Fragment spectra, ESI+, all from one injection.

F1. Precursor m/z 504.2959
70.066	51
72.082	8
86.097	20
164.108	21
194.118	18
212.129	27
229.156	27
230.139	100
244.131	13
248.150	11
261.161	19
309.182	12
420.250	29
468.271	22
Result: Small ions: 164.108 C10H14NO+. tR 228 s.

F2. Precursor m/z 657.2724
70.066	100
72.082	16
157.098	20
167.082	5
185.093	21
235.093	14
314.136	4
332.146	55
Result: Best ion formula, uncertain: C27H41N6O13+. Estimated probability 0.52. tR 224 s.
Peaks: 332.146: C13H22N3O7+ | 314.136: C13H20N3O6+ | 235.093: C8H15N2O6+ | 185.093: C8H13N2O3+ | 167.082: C8H11N2O2+ | 157.098: C7H13N2O2+ | 72.082: C4H10N+ | 70.066: C4H8N+

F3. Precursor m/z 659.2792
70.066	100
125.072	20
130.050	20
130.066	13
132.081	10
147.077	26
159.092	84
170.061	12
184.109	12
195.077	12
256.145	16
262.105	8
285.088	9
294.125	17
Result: Likely NC(=O)CCC(NC(=O)C(CC(=O)O)NC(=O)C(Cc1c[nH]c2ccccc12)NC(=O)C1CCCN1C(=O)C(N)CC(N)=O)C(=O)O or a close isomer (C29H38N8O10, [M+H]+). Class: Polypeptides. Estimated probability 0.75. tR 226 s.
Structure candidates for C29H38N8O10 [M+H]+, most likely first: NC(=O)CCC(NC(=O)C(CC(=O)O)NC(=O)C(Cc1c[nH]c2ccccc12)NC(=O)C1CCCN1C(=O)C(N)CC(N)=O)C(=O)O: 0.75 | not listed: 0.25
Peaks: 294.125: C17H16N3O2+ | 285.088: C15H13N2O4+ | 256.145: C15H18N3O+ | 195.077: C9H11N2O3+ | 184.109: C8H14N3O2+ | 170.061: C11H8NO+ | 159.092: C10H11N2+ | 147.077: C5H11N2O3+ | 132.081: C9H10N+ | 130.066: C9H8N+ | 130.050: C5H8NO3+ | 125.072: C6H9N2O+ | 70.066: C4H8N+

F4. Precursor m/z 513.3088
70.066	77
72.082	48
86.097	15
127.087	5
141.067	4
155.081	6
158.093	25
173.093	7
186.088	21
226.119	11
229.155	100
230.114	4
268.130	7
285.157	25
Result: Small ions: 173.093 C7H13N2O3+, 158.093 C6H12N3O2+, 86.097 C5H12N+. tR 230 s.

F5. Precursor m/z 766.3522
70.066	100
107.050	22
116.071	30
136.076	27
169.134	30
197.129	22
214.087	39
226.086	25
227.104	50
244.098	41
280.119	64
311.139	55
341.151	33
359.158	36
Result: Likely formula C35H51N5O14 ([M+H]+, ion C35H52N5O14+). Estimated probability 0.81. tR 226 s.
Structure candidates for C35H51N5O14 [M+H]+, most likely first: CC(C)C(NC(=O)C1CCCN1C(=O)C(Cc1ccc(O)cc1)NCC(=O)C(O)C(O)C(O)CO)C(=O)NC(CCC(=O)O)C(=O)N1CCCC1C(=O)O (in silico): 0.19 | not listed: 0.81
Peaks: 359.158: C14H23N4O7+ | 341.151: C19H21N2O4+ | 280.119: C14H18NO5+ | 244.098: C14H14NO3+ | 227.104: C10H15N2O4+ | 214.087: C13H12NO2+ | 197.129: C10H17N2O2+ | 169.134: C9H17N2O+ | 136.076: C8H10NO+ | 116.071: C5H10NO2+ | 107.050: C7H7O+ | 70.066: C4H8N+

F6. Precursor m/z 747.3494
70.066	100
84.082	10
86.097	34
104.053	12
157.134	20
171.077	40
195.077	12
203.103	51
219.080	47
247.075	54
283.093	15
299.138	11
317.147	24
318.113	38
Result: Small ions: 171.077 C7H11N2O3+, 157.134 C8H17N2O+, 84.082 C5H10N+. tR 226 s.

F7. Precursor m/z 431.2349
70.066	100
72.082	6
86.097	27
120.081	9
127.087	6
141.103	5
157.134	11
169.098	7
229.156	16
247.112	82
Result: [M+H]+ of C19H34N4O5S; a weak lead is CSCCC(NC(=O)C1CCCN1C(=O)C(CC(C)C)NC(=O)C(C)N)C(=O)O or something close to it. Estimated probability 0.52. tR 233 s.
Structure candidates for C19H34N4O5S [M+H]+, most likely first: CCC(C)C(NC(=O)C(C)N)C(=O)N1CCCC1C(=O)NC(CCSC)C(=O)O: 0.26 | CSCCC(NC(=O)C1CCCN1C(=O)C(CC(C)C)NC(=O)C(C)N)C(=O)O: 0.16 | not listed: 0.58
Peaks: 247.112: C10H19N2O3S+ | 229.156: C11H21N2O3+ | 169.098: C8H13N2O2+ | 157.134: C8H17N2O+ | 141.103: C7H13N2O+ | 127.087: C6H11N2O+ | 120.081: C8H10N+ | 86.097: C5H12N+ | 72.082: C4H10N+ | 70.066: C4H8N+

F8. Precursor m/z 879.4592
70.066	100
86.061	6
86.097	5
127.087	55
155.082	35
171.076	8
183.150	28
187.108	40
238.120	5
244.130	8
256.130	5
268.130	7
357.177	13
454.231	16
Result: Best ion formula, uncertain: C39H63N10O13+. Estimated probability 0.66. tR 227 s.
Peaks: 357.177: C14H29O10+ | 268.130: C12H18N3O4+ | 256.130: C11H18N3O4+ | 244.130: C10H18N3O4+ | 238.120: C11H16N3O3+ | 187.108: C8H15N2O3+ | 183.150: C10H19N2O+ | 171.076: C7H11N2O3+ | 155.082: C7H11N2O2+ | 127.087: C6H11N2O+ | 86.097: C5H12N+ | 86.061: C4H8NO+ | 70.066: C4H8N+

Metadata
Species: Bifidobacterium longum
Mass spectrometer: Q Exactive
Treatment: chemical mixture added
Strain: ATCC 15697
Extract: methanol-water 1:1
Method: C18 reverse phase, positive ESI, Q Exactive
Time: 0 h
Title: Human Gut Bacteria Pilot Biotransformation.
